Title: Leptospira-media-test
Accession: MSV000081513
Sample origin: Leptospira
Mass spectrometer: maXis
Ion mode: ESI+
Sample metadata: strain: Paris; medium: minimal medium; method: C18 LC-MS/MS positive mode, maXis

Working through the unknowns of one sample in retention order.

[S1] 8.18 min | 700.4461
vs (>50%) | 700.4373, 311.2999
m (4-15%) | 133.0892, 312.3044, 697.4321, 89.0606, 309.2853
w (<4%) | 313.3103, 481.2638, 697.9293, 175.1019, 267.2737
Small ions: 89.0606 C4H9O2+.

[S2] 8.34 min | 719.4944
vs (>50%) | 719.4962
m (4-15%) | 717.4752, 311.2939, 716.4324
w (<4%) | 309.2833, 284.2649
Ion formula C36H72NaO12+; adduct and structure open. Another ion of the same compound would help confirm this.

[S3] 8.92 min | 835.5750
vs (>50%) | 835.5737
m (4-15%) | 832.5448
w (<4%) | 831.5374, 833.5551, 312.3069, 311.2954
Ion formula probably C42H84NaO14+.

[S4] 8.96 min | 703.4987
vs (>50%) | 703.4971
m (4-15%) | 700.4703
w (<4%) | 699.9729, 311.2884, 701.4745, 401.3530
Ion formula C36H72NaO11+; adduct and structure open. Another ion of the same compound would help confirm this.

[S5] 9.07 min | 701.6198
vs (>50%) | 384.3270 [C26H42NO+], 401.3530 [C26H45N2O+]
s (15-50%) | 665.5977 [C44H77N2O2+ (2 H2O lost)], 385.3296, 666.6038
m (4-15%) | 402.3554, 355.2983 [C25H39O+], 699.4808, 699.9749, 667.6095
w (<4%) | 131.0868, 386.3362, 367.2969, 403.3591, 105.0682, 145.1040, 698.4573, 356.3060
Ion formula probably C44H81N2O4+. Likely class: Fatty Acyls.
Possible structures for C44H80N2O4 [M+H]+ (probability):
  CCCCCCC(O)CCCCCCCCCCC(=O)NCc1cccc(CNC(=O)CCCCCCCCCCC(O)CCCCCC)c1 28%
  CCCCCCC(O)CCCCCCCCCCC(=O)NCc1ccc(CNC(=O)CCCCCCCCCCC(O)CCCCCC)cc1 17%
  CCCCCCCC(O)CCCCCCCCCC(=O)NCc1cccc(CNC(=O)CCCCCCCCCC(O)CCCCCCC)c1 3%
  other 52%

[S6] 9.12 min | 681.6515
vs (>50%) | 381.3846 [C24H49N2O+], 645.6299 [C42H81N2O2+ (2 H2O lost)]
s (15-50%) | 646.6342, 382.3860, 364.3589 [C24H46NO+], 100.1127 [C6H14N+]
m (4-15%) | 663.6417 [C42H83N2O3+ (H2O lost)], 647.6368, 365.3620, 664.6421
w (<4%) | 382.3287, 383.3962
Tentatively CCCCCCC(O)CCCCCCCCCCC(=O)NCCCCCCNC(=O)CCCCCCCCCCC(O)CCCCCC or a related isomer (C42H84N2O4, [M+H]+). Likely class: Fatty Acyls.
Possible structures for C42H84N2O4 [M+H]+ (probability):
  CCCCCCC(O)CCCCCCCCCCC(=O)NCCCCCCNC(=O)CCCCCCCCCCC(O)CCCCCC 51%
  CCCCCCCCC(O)CCCCCCCCC(=O)NCCCCCCNC(=O)CCCCCCCCC(O)CCCCCCCC 4%
  other 45%

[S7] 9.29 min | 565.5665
vs (>50%) | 282.2799 [C18H36NO+], 310.3127
s (15-50%) | 299.3054 [C18H39N2O+], 327.3411, 309.3264 [C20H41N2+], 283.2840
m (4-15%) | 311.3133, 565.5687 [C36H73N2O2+ precursor], 281.2951 [C18H37N2+], 300.3121, 328.3404
w (<4%) | 284.2831
Likely N-[2-(hexadecanoylamino)ethyl]octadecanamide, CCCCCCCCCCCCCCCCCC(=O)NCCNC(=O)CCCCCCCCCCCCCCC or a close isomer (C36H72N2O2, [M+H]+). Likely class: Fatty Acyls.
Possible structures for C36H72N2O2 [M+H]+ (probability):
  N-[2-(hexadecanoylamino)ethyl]octadecanamide, CCCCCCCCCCCCCCCCCC(=O)NCCNC(=O)CCCCCCCCCCCCCCC 73%
  other 27%

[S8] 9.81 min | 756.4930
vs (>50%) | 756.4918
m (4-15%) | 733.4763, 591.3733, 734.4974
Ion formula probably C51H67NO2P+.

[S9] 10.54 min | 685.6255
vs (>50%) | 386.3431 [C26H44NO+], 384.3269 [C26H42NO+]
s (15-50%) | 387.3466, 401.3551, 403.3708, 667.6147 [C44H79N2O2+ (H2O lost)], 385.3341 [C26H43NO+•]
m (4-15%) | 668.6166, 105.0698 [C8H9+], 404.3718, 355.3027, 402.3517, 131.0848 [C10H11+]
w (<4%) | 388.3513, 122.0971, 669.6146, 356.3002, 118.0746
Ion formula probably C44H81N2O3+.
Possible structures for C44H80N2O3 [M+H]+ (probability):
  CCCCCCCCCCCCCCCCCC(=O)NCc1cccc(CNC(=O)CCCCCCCCCCC(O)CCCCCC)c1 26%
  other 74%

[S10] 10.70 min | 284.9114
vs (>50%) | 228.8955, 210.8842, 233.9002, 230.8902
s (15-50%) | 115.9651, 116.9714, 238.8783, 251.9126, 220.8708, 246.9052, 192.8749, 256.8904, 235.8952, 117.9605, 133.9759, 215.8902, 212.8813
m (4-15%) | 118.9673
Likely inorganic or metal-containing ion.

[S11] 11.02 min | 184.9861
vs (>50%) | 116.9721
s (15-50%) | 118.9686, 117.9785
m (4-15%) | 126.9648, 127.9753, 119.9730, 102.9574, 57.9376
Likely inorganic or metal-containing ion.

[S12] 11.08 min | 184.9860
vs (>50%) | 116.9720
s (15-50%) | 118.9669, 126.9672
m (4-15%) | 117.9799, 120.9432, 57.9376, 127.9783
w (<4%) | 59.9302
Likely inorganic or metal-containing ion.

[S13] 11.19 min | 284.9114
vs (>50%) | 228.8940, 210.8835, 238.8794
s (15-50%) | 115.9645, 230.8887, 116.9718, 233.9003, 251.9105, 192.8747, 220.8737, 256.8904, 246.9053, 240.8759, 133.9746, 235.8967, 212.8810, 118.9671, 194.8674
Likely inorganic or metal-containing ion.

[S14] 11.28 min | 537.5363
vs (>50%) | 282.2802 [C18H36NO+]
s (15-50%) | 299.3066 [C18H39N2O+], 283.2846, 281.2947 [C18H37N2+]
m (4-15%) | 381.7974, 300.3115, 537.5374 [C34H69N2O2+ precursor], 426.7976
w (<4%) | 336.8028, 535.3265, 318.7926
Tentatively N-[2-(hexadecanoylamino)ethyl]hexadecanamide, CCCCCCCCCCCCCCCC(=O)NCCNC(=O)CCCCCCCCCCCCCCC or a related isomer (C34H68N2O2, [M+H]+). Likely class: Fatty Acyls. This scan alone may not settle the call.
Possible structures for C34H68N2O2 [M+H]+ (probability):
  N-[2-(hexadecanoylamino)ethyl]hexadecanamide, CCCCCCCCCCCCCCCC(=O)NCCNC(=O)CCCCCCCCCCCCCCC 60%
  other 40%

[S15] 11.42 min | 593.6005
vs (>50%) | 310.3109 [C20H40NO+]
s (15-50%) | 327.3381 [C20H43N2O+], 311.3139
m (4-15%) | 309.3275 [C20H41N2+], 328.3388, 593.5963 [C38H77N2O2+ precursor]
w (<4%) | 338.3387, 309.2904, 285.0102, 282.2771
Likely CCCCCCCCCCCCCCCCCC(=O)NCCNC(=O)CCCCCCCCCCCCCCCCC or a close isomer (C38H76N2O2, [M+H]+).
Possible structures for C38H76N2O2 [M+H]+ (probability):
  CCCCCCCCCCCCCCCCCC(=O)NCCNC(=O)CCCCCCCCCCCCCCCCC 75%
  other 25%

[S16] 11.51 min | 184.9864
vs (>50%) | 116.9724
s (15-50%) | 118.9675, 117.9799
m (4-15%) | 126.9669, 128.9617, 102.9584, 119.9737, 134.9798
Likely inorganic or metal-containing ion.

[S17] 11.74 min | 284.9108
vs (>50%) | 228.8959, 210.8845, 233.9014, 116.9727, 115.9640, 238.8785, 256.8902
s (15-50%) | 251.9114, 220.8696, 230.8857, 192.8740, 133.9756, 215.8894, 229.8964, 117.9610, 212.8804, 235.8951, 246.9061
Likely inorganic or metal-containing ion.

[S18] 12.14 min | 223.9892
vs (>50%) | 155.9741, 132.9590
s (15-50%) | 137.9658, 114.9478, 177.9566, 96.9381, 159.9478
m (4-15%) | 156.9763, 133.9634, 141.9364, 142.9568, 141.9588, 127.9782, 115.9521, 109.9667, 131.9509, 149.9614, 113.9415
Likely inorganic or metal-containing ion.

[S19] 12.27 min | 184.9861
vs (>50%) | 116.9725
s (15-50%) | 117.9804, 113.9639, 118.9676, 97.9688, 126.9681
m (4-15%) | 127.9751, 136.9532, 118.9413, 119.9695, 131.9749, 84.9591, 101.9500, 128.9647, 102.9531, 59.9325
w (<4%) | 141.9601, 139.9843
Likely inorganic or metal-containing ion.
